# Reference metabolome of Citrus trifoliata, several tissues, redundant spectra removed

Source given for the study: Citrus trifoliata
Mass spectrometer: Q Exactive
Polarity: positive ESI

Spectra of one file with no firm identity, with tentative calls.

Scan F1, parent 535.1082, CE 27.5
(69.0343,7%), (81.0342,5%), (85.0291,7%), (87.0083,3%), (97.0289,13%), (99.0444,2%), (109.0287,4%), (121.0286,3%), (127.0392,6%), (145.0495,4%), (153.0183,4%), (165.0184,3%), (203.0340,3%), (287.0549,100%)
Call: [M+H]+ of C24H22O14; probably UNII-Y21Y84KXUM, O=C(O)CC(=O)OCC1OC(Oc2c(-c3ccc(O)cc3)oc3cc(O)cc(O)c3c2=O)C(O)C(O)C1O or a near isomer. Likely class: Flavonoids. Estimated probability 0.75.
Peak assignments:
287.0549 = C15H11O6+
153.0183 = C7H5O4+
145.0495 = C6H9O4+
127.0392 = C6H7O3+
109.0287 = C6H5O2+
97.0289 = C5H5O2+
85.0291 = C4H5O2+
81.0342 = C5H5O+
69.0343 = C4H5O+
Ranked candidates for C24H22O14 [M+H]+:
UNII-Y21Y84KXUM, O=C(O)CC(=O)OCC1OC(Oc2c(-c3ccc(O)cc3)oc3cc(O)cc(O)c3c2=O)C(O)C(O)C1O: 0.75
other: 0.25

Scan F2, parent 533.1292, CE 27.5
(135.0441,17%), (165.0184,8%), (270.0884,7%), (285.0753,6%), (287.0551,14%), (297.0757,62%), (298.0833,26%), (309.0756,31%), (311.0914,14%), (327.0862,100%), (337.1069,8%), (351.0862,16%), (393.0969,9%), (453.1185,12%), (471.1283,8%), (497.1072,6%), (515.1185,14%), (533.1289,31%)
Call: Tentatively COc1ccc(-c2cc(=O)c3c(O)c(C4OC(COC(=O)CC(=O)O)C(O)C(O)C4O)c(O)cc3o2)cc1 or a related isomer (C25H24O13, [M+H]+). Estimated probability 0.52.
Peak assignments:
533.1289 = C25H25O13+ (precursor)
515.1185 = C25H23O12+ loss of H2O
497.1072 = C25H21O11+ loss of 2 H2O
471.1283 = C24H23O10+ loss of CH2O3
453.1185 = C24H21O9+ loss of CH4O4
393.0969 = C22H17O7+
351.0862 = C20H15O6+
337.1069 = C20H17O5+
327.0862 = C18H15O6+
311.0914 = C18H15O5+
309.0756 = C18H13O5+
298.0833 = C17H14O5+•
297.0757 = C17H13O5+
287.0551 = C15H11O6+
285.0753 = C16H13O5+
165.0184 = C8H5O4+
135.0441 = C8H7O2+
Ranked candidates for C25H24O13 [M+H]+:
COc1ccc(-c2cc(=O)c3c(O)c(C4OC(COC(=O)CC(=O)O)C(O)C(O)C4O)c(O)cc3o2)cc1: 0.10
COc1cc2oc(-c3ccc(O)cc3)cc(=O)c2c(O)c1C1OC(COC(=O)CC(=O)O)C(O)C(O)C1O: 0.03
other: 0.87

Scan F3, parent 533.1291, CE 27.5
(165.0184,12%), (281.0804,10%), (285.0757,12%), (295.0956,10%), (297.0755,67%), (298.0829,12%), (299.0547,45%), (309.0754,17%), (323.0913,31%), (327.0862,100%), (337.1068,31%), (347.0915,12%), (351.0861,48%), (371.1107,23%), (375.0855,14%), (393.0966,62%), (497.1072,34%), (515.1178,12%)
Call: Tentatively COc1ccc(-c2cc(=O)c3c(O)c(C4OC(COC(=O)CC(=O)O)C(O)C(O)C4O)c(O)cc3o2)cc1 or a related isomer (C25H24O13, [M+H]+). Likely class: Flavonoids. Estimated probability 0.52.
Peak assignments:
515.1178 = C25H23O12+ loss of H2O
497.1072 = C25H21O11+ loss of 2 H2O
393.0966 = C22H17O7+
351.0861 = C20H15O6+
347.0915 = C21H15O5+
337.1068 = C20H17O5+
327.0862 = C18H15O6+
323.0913 = C19H15O5+
309.0754 = C18H13O5+
299.0547 = C16H11O6+
297.0755 = C17H13O5+
285.0757 = C16H13O5+
281.0804 = C17H13O4+
165.0184 = C8H5O4+
Ranked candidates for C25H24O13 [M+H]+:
COc1ccc(-c2cc(=O)c3c(O)c(C4OC(COC(=O)CC(=O)O)C(O)C(O)C4O)c(O)cc3o2)cc1: 0.35
other: 0.65

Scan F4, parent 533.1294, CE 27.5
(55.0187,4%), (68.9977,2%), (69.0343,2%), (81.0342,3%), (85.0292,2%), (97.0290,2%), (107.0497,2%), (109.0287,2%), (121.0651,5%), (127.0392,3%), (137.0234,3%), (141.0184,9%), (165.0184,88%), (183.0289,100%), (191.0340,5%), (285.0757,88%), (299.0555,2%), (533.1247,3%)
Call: Best ion formula, uncertain: C25H25O13+. Estimated probability 0.83.
Peak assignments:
533.1247 = C25H25O13+ (precursor)
285.0757 = C16H13O5+
191.0340 = C10H7O4+
183.0289 = C8H7O5+
165.0184 = C8H5O4+
141.0184 = C6H5O4+
121.0651 = C8H9O+
55.0187 = C3H3O+

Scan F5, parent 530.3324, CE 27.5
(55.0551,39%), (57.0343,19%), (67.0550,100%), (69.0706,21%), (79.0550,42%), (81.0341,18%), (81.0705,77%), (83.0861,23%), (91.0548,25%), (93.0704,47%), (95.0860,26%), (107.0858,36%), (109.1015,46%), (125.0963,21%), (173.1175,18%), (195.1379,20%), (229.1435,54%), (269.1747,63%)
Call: Likely formula C27H44O9 ([M+NH4]+, ion C27H48NO9+). Estimated probability 0.81.
Peak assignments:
269.1747 = C15H25O4+
229.1435 = C12H21O4+
195.1379 = C12H19O2+
173.1175 = C9H17O3+
125.0963 = C8H13O+
109.1015 = C8H13+
107.0858 = C8H11+
95.0860 = C7H11+
93.0704 = C7H9+
91.0548 = C7H7+
83.0861 = C6H11+
81.0705 = C6H9+
81.0341 = C5H5O+
79.0550 = C6H7+
69.0706 = C5H9+
67.0550 = C5H7+
57.0343 = C3H5O+
55.0551 = C4H7+

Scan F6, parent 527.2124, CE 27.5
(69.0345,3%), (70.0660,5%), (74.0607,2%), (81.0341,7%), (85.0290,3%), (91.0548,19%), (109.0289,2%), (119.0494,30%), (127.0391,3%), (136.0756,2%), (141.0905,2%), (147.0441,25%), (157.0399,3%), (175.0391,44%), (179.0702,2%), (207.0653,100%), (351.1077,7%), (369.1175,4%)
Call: Best ion formula, uncertain: C25H35O12+. Estimated probability 0.51.
Peak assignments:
351.1077 = C17H19O8+
207.0653 = C11H11O4+
175.0391 = C10H7O3+
147.0441 = C9H7O2+
119.0494 = C8H7O+
91.0548 = C7H7+
81.0341 = C5H5O+

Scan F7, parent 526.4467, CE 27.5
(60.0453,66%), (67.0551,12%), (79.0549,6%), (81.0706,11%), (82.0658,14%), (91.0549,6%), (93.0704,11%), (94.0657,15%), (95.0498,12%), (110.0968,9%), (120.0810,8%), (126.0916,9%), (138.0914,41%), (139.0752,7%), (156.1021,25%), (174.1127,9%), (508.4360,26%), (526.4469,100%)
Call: Precursor loses H2O to 508.4360. Low-mass fragments fit 174.1127 C8H16NO3+, 156.1021 C8H14NO2+, 138.0914 C8H12NO+, 126.0916 C7H12NO+, 120.0810 C8H10N+, 110.0968 C7H12N+, 95.0498 C6H7O+, 94.0657 C6H8N+, 93.0704 C7H9+. Formula: undetermined. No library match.

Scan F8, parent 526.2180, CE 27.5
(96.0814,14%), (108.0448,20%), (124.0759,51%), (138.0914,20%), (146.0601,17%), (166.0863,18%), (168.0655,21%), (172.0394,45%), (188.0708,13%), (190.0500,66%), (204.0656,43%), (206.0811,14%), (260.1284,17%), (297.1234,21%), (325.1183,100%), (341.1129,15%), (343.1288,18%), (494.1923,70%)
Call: Likely formula C27H31N3O8 ([M+H]+, ion C27H32N3O8+). Estimated probability 0.79.
Peak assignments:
494.1923 = C26H28N3O7+ loss of CH4O
343.1288 = C18H19N2O5+
341.1129 = C18H17N2O5+
325.1183 = C18H17N2O4+
297.1234 = C17H17N2O3+
260.1284 = C15H18NO3+
206.0811 = C11H12NO3+
204.0656 = C11H10NO3+
190.0500 = C10H8NO3+
188.0708 = C11H10NO2+
172.0394 = C10H6NO2+
168.0655 = C8H10NO3+
166.0863 = C9H12NO2+
146.0601 = C9H8NO+
138.0914 = C8H12NO+
124.0759 = C7H10NO+
108.0448 = C6H6NO+
96.0814 = C6H10N+

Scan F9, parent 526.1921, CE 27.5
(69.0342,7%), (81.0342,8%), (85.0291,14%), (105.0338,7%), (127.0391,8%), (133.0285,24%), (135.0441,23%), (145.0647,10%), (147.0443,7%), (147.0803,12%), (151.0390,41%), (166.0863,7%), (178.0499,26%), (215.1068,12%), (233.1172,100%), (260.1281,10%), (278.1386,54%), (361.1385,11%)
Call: Likely formula C24H31NO12 ([M+H]+, ion C24H32NO12+). Estimated probability 0.85.
Peak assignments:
278.1386 = C15H20NO4+
260.1281 = C15H18NO3+
233.1172 = C14H17O3+
215.1068 = C14H15O2+
178.0499 = C9H8NO3+
166.0863 = C9H12NO2+
151.0390 = C8H7O3+
147.0803 = C10H11O+
147.0443 = C9H7O2+
145.0647 = C10H9O+
135.0441 = C8H7O2+
133.0285 = C8H5O2+
127.0391 = C6H7O3+
105.0338 = C7H5O+
85.0291 = C4H5O2+
81.0342 = C5H5O+
69.0342 = C4H5O+

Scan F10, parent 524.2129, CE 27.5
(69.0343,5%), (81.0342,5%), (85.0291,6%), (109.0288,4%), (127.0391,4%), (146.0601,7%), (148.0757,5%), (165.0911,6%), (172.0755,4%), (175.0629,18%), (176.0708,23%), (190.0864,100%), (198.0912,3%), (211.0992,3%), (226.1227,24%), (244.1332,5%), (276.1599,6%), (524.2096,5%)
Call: Best ion formula, uncertain: C25H34NO11+. Estimated probability 0.59.
Peak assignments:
524.2096 = C25H34NO11+ (precursor)
276.1599 = C16H22NO3+
244.1332 = C15H18NO2+
226.1227 = C15H16NO+
190.0864 = C11H12NO2+
176.0708 = C10H10NO2+
175.0629 = C10H9NO2+•
172.0755 = C11H10NO+
165.0911 = C10H13O2+
148.0757 = C9H10NO+
146.0601 = C9H8NO+
127.0391 = C6H7O3+
109.0288 = C6H5O2+
85.0291 = C4H5O2+
81.0342 = C5H5O+
69.0343 = C4H5O+

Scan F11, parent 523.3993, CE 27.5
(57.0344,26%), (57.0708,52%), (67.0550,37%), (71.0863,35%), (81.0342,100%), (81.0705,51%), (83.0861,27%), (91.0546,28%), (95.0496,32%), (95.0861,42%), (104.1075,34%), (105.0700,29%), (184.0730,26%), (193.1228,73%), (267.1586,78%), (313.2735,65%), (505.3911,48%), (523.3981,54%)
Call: Low-mass fragments fit 105.0700 C8H9+, 104.1075 C5H14NO+, 95.0861 C7H11+, 95.0496 C6H7O+, 91.0546 C7H7+. Commonly read as 104.1075 (choline), 91.0546 (benzyl or tropylium), though other structures fit. Formula: undetermined. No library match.

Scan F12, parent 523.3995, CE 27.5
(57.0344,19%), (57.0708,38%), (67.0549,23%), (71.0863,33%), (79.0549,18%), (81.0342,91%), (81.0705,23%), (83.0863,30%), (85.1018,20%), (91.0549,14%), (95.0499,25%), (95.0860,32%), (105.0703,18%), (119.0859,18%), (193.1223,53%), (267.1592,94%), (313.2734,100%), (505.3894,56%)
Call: Likely formula C31H54O6 ([M+H]+, ion C31H55O6+). Estimated probability 0.82.
Peak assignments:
505.3894 = C31H53O5+ loss of H2O
313.2734 = C19H37O3+
267.1592 = C15H23O4+
193.1223 = C12H17O2+
119.0859 = C9H11+
105.0703 = C8H9+
95.0860 = C7H11+
95.0499 = C6H7O+
91.0549 = C7H7+
85.1018 = C6H13+
83.0863 = C6H11+
81.0705 = C6H9+
81.0342 = C5H5O+
79.0549 = C6H7+
71.0863 = C5H11+
67.0549 = C5H7+
57.0708 = C4H9+
57.0344 = C3H5O+

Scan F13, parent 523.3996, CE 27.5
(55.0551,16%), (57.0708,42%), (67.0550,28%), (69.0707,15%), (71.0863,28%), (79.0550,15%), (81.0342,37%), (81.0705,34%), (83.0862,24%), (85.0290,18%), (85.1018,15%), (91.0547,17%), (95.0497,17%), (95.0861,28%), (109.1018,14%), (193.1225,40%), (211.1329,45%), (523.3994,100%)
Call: Best ion formula, uncertain: C31H55O6+. Estimated probability 0.81.
Peak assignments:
523.3994 = C31H55O6+ (precursor)
211.1329 = C12H19O3+
193.1225 = C12H17O2+
109.1018 = C8H13+
95.0861 = C7H11+
95.0497 = C6H7O+
91.0547 = C7H7+
85.1018 = C6H13+
85.0290 = C4H5O2+
83.0862 = C6H11+
81.0705 = C6H9+
81.0342 = C5H5O+
79.0550 = C6H7+
71.0863 = C5H11+
69.0707 = C5H9+
67.0550 = C5H7+
57.0708 = C4H9+
55.0551 = C4H7+

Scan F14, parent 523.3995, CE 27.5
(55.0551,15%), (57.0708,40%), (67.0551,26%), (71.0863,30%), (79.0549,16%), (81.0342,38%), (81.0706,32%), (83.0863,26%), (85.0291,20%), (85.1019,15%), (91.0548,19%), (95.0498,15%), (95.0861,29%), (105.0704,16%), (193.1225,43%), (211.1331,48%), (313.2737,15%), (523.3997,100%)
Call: Best ion formula, uncertain: C31H55O6+. Estimated probability 0.81.
Peak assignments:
523.3997 = C31H55O6+ (precursor)
313.2737 = C19H37O3+
211.1331 = C12H19O3+
193.1225 = C12H17O2+
105.0704 = C8H9+
95.0861 = C7H11+
95.0498 = C6H7O+
91.0548 = C7H7+
85.1019 = C6H13+
85.0291 = C4H5O2+
83.0863 = C6H11+
81.0706 = C6H9+
81.0342 = C5H5O+
79.0549 = C6H7+
71.0863 = C5H11+
67.0551 = C5H7+
57.0708 = C4H9+
55.0551 = C4H7+

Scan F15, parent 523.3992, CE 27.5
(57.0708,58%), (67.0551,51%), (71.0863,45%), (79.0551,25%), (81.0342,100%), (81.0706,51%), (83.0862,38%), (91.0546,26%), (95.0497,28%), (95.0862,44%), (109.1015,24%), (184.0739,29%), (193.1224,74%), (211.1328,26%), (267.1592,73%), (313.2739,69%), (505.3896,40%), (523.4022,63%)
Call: Precursor loses H2O to 505.3896. Low-mass fragments fit 109.1015 C8H13+, 95.0497 C6H7O+, 91.0546 C7H7+. Commonly read as 91.0546 (benzyl or tropylium), though other structures fit. Formula: undetermined. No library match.

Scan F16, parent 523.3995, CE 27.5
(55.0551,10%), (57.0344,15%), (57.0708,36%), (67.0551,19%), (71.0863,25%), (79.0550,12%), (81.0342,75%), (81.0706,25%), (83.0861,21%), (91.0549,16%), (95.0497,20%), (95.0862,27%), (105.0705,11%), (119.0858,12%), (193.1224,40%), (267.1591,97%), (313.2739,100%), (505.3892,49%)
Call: Likely formula C31H54O6 ([M+H]+, ion C31H55O6+). Estimated probability 0.82.
Peak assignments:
505.3892 = C31H53O5+ loss of H2O
313.2739 = C19H37O3+
267.1591 = C15H23O4+
193.1224 = C12H17O2+
119.0858 = C9H11+
105.0705 = C8H9+
95.0862 = C7H11+
95.0497 = C6H7O+
91.0549 = C7H7+
83.0861 = C6H11+
81.0706 = C6H9+
81.0342 = C5H5O+
79.0550 = C6H7+
71.0863 = C5H11+
67.0551 = C5H7+
57.0708 = C4H9+
57.0344 = C3H5O+
55.0551 = C4H7+

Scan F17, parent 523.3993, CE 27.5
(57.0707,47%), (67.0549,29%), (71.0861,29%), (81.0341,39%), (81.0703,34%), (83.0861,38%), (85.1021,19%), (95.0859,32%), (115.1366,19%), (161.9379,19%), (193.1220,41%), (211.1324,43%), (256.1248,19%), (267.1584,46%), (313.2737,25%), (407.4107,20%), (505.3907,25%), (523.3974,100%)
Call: Likely formula C31H54O6 ([M+H]+, ion C31H55O6+). Estimated probability 0.75.
Peak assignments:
523.3974 = C31H55O6+ (precursor)
505.3907 = C31H53O5+ loss of H2O
313.2737 = C19H37O3+
211.1324 = C12H19O3+
193.1220 = C12H17O2+
95.0859 = C7H11+
85.1021 = C6H13+
83.0861 = C6H11+
81.0703 = C6H9+
81.0341 = C5H5O+
71.0861 = C5H11+
67.0549 = C5H7+
57.0707 = C4H9+

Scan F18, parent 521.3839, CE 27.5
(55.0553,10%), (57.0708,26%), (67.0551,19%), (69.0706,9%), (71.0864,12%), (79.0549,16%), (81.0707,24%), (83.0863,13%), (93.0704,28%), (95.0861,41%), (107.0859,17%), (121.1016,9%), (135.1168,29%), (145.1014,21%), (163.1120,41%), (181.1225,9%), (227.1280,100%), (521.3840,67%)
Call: Best ion formula, uncertain: C31H53O6+. Estimated probability 0.81.
Peak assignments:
521.3840 = C31H53O6+ (precursor)
227.1280 = C12H19O4+
181.1225 = C11H17O2+
163.1120 = C11H15O+
145.1014 = C11H13+
135.1168 = C10H15+
121.1016 = C9H13+
107.0859 = C8H11+
95.0861 = C7H11+
93.0704 = C7H9+
83.0863 = C6H11+
81.0707 = C6H9+
79.0549 = C6H7+
71.0864 = C5H11+
69.0706 = C5H9+
67.0551 = C5H7+
57.0708 = C4H9+
55.0553 = C4H7+

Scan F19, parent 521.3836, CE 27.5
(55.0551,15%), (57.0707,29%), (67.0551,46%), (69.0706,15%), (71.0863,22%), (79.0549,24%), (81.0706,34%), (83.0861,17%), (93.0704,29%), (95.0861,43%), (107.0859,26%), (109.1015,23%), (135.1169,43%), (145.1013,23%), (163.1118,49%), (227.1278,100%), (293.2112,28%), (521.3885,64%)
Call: Low-mass fragments fit 163.1118 C11H15O+, 145.1013 C11H13+, 135.1169 C10H15+, 109.1015 C8H13+, 107.0859 C8H11+, 95.0861 C7H11+, 93.0704 C7H9+. Formula: undetermined. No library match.

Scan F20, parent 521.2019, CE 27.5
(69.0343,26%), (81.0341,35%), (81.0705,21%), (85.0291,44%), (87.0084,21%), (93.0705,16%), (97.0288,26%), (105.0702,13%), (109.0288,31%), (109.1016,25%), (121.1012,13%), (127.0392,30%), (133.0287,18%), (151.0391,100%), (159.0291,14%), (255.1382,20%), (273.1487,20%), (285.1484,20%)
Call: Likely formula C26H32O11 ([M+H]+, ion C26H33O11+). Estimated probability 0.82.
Peak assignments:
285.1484 = C18H21O3+
273.1487 = C17H21O3+
255.1382 = C17H19O2+
159.0291 = C6H7O5+
151.0391 = C8H7O3+
133.0287 = C8H5O2+
127.0392 = C6H7O3+
121.1012 = C9H13+
109.1016 = C8H13+
109.0288 = C6H5O2+
105.0702 = C8H9+
97.0288 = C5H5O2+
93.0705 = C7H9+
87.0084 = C3H3O3+
85.0291 = C4H5O2+
81.0705 = C6H9+
81.0341 = C5H5O+
69.0343 = C4H5O+

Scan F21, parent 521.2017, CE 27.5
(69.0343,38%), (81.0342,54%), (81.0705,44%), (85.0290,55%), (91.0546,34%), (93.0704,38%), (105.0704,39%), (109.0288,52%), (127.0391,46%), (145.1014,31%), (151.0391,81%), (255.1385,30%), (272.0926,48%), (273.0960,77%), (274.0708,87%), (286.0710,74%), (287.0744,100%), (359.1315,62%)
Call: Best ion formula, uncertain: C26H33O11+. Estimated probability 0.81.
Peak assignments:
255.1385 = C17H19O2+
151.0391 = C8H7O3+
145.1014 = C11H13+
127.0391 = C6H7O3+
109.0288 = C6H5O2+
105.0704 = C8H9+
93.0704 = C7H9+
91.0546 = C7H7+
85.0290 = C4H5O2+
81.0705 = C6H9+
81.0342 = C5H5O+
69.0343 = C4H5O+

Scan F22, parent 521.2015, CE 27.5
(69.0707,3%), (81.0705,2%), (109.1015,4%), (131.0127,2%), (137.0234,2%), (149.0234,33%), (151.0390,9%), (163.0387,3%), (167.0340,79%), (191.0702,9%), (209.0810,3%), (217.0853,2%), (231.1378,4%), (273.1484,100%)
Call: Best ion formula, uncertain: C26H33O11+. Estimated probability 0.80.
Peak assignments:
273.1484 = C17H21O3+
191.0702 = C11H11O3+
167.0340 = C8H7O4+
151.0390 = C8H7O3+
149.0234 = C8H5O3+

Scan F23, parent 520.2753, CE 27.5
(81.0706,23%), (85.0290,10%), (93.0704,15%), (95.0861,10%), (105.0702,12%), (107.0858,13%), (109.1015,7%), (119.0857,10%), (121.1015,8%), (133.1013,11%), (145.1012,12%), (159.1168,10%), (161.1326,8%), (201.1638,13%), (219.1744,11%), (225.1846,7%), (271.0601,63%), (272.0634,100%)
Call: Likely formula C24H38O11 ([M+NH4]+, ion C24H42NO11+). Estimated probability 0.99.
Peak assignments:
271.0601 = C15H11O5+
225.1846 = C14H25O2+
219.1744 = C15H23O+
201.1638 = C15H21+
161.1326 = C12H17+
159.1168 = C12H15+
145.1012 = C11H13+
133.1013 = C10H13+
121.1015 = C9H13+
119.0857 = C9H11+
109.1015 = C8H13+
107.0858 = C8H11+
105.0702 = C8H9+
95.0861 = C7H11+
93.0704 = C7H9+
85.0290 = C4H5O2+
81.0706 = C6H9+

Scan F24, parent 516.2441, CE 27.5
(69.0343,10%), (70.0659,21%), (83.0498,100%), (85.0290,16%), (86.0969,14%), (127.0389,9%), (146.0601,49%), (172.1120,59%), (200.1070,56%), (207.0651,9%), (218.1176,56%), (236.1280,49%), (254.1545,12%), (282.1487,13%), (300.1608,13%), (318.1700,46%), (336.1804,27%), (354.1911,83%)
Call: Likely formula C24H37NO11 ([M+H]+, ion C24H38NO11+). Estimated probability 0.83.
Peak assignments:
354.1911 = C18H28NO6+
336.1804 = C18H26NO5+
318.1700 = C18H24NO4+
282.1487 = C18H20NO2+
254.1545 = C17H20NO+
236.1280 = C13H18NO3+
218.1176 = C13H16NO2+
207.0651 = C11H11O4+
200.1070 = C13H14NO+
172.1120 = C12H14N+
146.0601 = C9H8NO+
127.0389 = C6H7O3+
86.0969 = C5H12N+
85.0290 = C4H5O2+
83.0498 = C5H7O+
70.0659 = C4H8N+
69.0343 = C4H5O+

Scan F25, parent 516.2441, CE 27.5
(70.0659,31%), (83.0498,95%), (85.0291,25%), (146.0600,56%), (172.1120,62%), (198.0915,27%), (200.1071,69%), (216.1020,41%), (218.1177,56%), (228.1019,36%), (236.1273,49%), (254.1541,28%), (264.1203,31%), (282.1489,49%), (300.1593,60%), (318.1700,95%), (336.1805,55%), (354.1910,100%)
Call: Likely formula C24H37NO11 ([M+H]+, ion C24H38NO11+). Estimated probability 0.83.
Peak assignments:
354.1910 = C18H28NO6+
336.1805 = C18H26NO5+
318.1700 = C18H24NO4+
282.1489 = C18H20NO2+
254.1541 = C17H20NO+
228.1019 = C14H14NO2+
218.1177 = C13H16NO2+
216.1020 = C13H14NO2+
200.1071 = C13H14NO+
198.0915 = C13H12NO+
172.1120 = C12H14N+
146.0600 = C9H8NO+
85.0291 = C4H5O2+
83.0498 = C5H7O+
70.0659 = C4H8N+
